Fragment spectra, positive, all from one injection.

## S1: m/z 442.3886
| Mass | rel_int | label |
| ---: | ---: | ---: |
| 309.279 | 100 | C20H37O2+ |
| 310.282 | 22 |  |
| 311.284 | 3 |  |
| 323.294 | 3 |  |
| 442.388 | 10 | C26H52NO4+ precursor |
Result: Tentative composition C26H52NO4+. This ion alone may not settle the call. (p = 0.68). Retention time: 493 s.

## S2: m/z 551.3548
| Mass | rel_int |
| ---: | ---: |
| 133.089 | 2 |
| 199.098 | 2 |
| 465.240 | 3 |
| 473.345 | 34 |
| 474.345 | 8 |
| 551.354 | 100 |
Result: Tentative composition C29H52NaO8+. Retention time: 493 s.

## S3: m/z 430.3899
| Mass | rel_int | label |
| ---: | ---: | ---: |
| 311.296 | 100 | C20H39O2+ |
| 312.298 | 20 |  |
| 313.301 | 2 |  |
| 324.327 | 11 | C21H42NO+ |
| 325.330 | 11 |  |
| 326.333 | 2 |  |
| 430.390 | 8 | C25H52NO4+ precursor |
Result: Tentatively bis(2-hydroxyethyl)-methyl-(2-octadecanoyloxyethyl)azanium, CCCCCCCCCCCCCCCCCC(=O)OCC[N+](C)(CCO)CCO or a related isomer (C25H52NO4, [M]+). (p = 0.61). Retention time: 496 s.
Possible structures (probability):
bis(2-hydroxyethyl)-methyl-(2-octadecanoyloxyethyl)azanium, CCCCCCCCCCCCCCCCCC(=O)OCC[N+](C)(CCO)CCO as [M]+, p=0.61
2-(2-prop-2-enoxyethoxy)ethyl octadecanoate, C=CCOCCOCCOC(=O)CCCCCCCCCCCCCCCCC as [M+NH4]+, p=0.04
2-[2-[2-(methylamino)ethoxy]ethoxy]ethyl octadecanoate, CCCCCCCCCCCCCCCCCC(=O)OCCOCCOCCNC as [M+H]+, p=0.03
none of these, p=0.32

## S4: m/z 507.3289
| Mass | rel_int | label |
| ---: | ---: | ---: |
| 309.279 | 17 | C20H37O2+ |
| 310.281 | 4 |  |
| 421.216 | 4 |  |
| 507.328 | 100 | C29H47O7+ precursor |
Result: Tentative composition C29H47O7+. A better scan would help confirm this. (p = 0.86). Retention time: 497 s.
Possible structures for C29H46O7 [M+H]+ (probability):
CCCCCCCC(=O)OC1CCC2(C)OC2C(O)C2=C(C)C(=O)OC2(OC)CC(C)=CCCC1C, p=0.36
none of these, p=0.64

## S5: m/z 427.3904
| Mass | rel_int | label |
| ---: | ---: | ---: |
| 311.296 | 100 | C20H39O2+ |
| 312.298 | 2 |  |
| 324.327 | 79 | C21H42NO+ |
| 325.330 | 16 |  |
Result: Tentatively carboxymethyl-dimethyl-[3-(octadecanoylamino)propyl]azanium, CCCCCCCCCCCCCCCCCC(=O)NCCC[N+](C)(C)CC(=O)[O-] or a related isomer (C25H50N2O3, [M+H]+). (p = 0.53). Retention time: 498 s.
Possible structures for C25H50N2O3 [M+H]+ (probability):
carboxymethyl-dimethyl-[3-(octadecanoylamino)propyl]azanium, CCCCCCCCCCCCCCCCCC(=O)NCCC[N+](C)(C)CC(=O)[O-], p=0.53
none of these, p=0.47

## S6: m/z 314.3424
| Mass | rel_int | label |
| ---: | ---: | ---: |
| 296.332 | 22 | C20H42N+ |
| 297.338 | 5 |  |
| 314.342 | 100 | C20H44NO+ precursor |
Result: Ion C20H44NO+, likely [M+H]+ of C20H43NO; structure open. (p = 0.98). Retention time: 507 s.

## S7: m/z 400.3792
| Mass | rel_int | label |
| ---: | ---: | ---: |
| 311.295 | 100 | C20H39O2+ |
| 312.300 | 24 |  |
| 400.378 | 13 | C24H50NO3+ precursor |
Result: Tentatively 2-hydroxyethyl-dimethyl-(2-octadecanoyloxyethyl)azanium, CCCCCCCCCCCCCCCCCC(=O)OCC[N+](C)(C)CCO or a related isomer (C24H50NO3, [M]+). (p = 0.59). Retention time: 509 s.
Possible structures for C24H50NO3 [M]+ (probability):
2-hydroxyethyl-dimethyl-(2-octadecanoyloxyethyl)azanium, CCCCCCCCCCCCCCCCCC(=O)OCC[N+](C)(C)CCO, p=0.59
none of these, p=0.41

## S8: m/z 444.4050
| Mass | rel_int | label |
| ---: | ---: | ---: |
| 311.295 | 100 | C20H39O2+ |
| 312.298 | 20 |  |
| 313.301 | 4 |  |
| 444.406 | 8 | C26H54NO4+ precursor |
Result: Tentative composition C26H54NO4+. (p = 0.68). Retention time: 523 s.
Possible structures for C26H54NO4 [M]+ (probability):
CCCCCCCCCCCCCCCCCC(=O)OCC[N+](C)(C)CCOCCO (in silico), p=0.11
none of these, p=0.89

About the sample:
Study organism: Homo sapiens
Acquired on: maXis
Preparation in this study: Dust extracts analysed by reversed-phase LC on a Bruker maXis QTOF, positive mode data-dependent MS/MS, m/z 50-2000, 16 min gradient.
Material: child mattress dust
Health: no asthma
Study: Mattress Dust
